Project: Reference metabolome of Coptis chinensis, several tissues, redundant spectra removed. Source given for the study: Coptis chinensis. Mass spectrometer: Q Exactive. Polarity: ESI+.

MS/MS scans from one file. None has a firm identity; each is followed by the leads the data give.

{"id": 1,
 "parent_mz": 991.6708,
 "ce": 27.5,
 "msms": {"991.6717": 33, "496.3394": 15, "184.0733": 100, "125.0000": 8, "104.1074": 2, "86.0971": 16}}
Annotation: Tentative composition C48H101N2O14P2+. Confidence 0.73.
Assigned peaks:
- m/z 86.0971 C5H12N+
- m/z 125.0000 C2H6O4P+
- m/z 184.0733 C5H15NO4P+
- m/z 496.3394 C24H51NO7P+
- m/z 991.6717 C48H101N2O14P2+ (precursor)

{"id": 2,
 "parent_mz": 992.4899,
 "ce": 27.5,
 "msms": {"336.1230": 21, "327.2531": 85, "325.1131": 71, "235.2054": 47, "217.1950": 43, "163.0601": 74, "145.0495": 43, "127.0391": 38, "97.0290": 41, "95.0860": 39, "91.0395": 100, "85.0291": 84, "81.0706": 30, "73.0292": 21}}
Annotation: By mass alone: 127.0391 C6H7O3+, 97.0290 C5H5O2+, 95.0860 C7H11+, 91.0395 C3H7O3+, 85.0291 C4H5O2+, 81.0706 C6H9+. No formula scored well. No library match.

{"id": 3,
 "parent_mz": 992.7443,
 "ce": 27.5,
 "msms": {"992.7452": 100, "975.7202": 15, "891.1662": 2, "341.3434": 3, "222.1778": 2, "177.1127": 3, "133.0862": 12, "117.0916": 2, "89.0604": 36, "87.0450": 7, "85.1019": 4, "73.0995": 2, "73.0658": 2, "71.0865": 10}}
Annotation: [M+NH4]+ of C50H102O17; a weak lead is CCCCCCCCCCCCCCCCCCOCCOCCOCCOCCOCCOCCOCCOCCOCCOCCOCCOCCOCCOCCOCCOCCO or something close to it. Confidence 0.52.
Structure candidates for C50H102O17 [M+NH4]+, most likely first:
- CCCCCCCCCCCCCCCCCCOCCOCCOCCOCCOCCOCCOCCOCCOCCOCCOCCOCCOCCOCCOCCOCCO (0.40)
- CC(C)CCCCCCCCCCCCCCCOCCOCCOCCOCCOCCOCCOCCOCCOCCOCCOCCOCCOCCOCCOCCOCCO (0.07)
- other (0.53)
Assigned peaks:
- m/z 71.0865 C5H11+
- m/z 73.0658 C4H9O+
- m/z 85.1019 C6H13+
- m/z 87.0450 C4H7O2+
- m/z 89.0604 C4H9O2+
- m/z 117.0916 C6H13O2+
- m/z 133.0862 C6H13O3+
- m/z 177.1127 C8H17O4+
- m/z 975.7202 C50H103O17+
- m/z 992.7452 C50H106NO17+ (precursor)
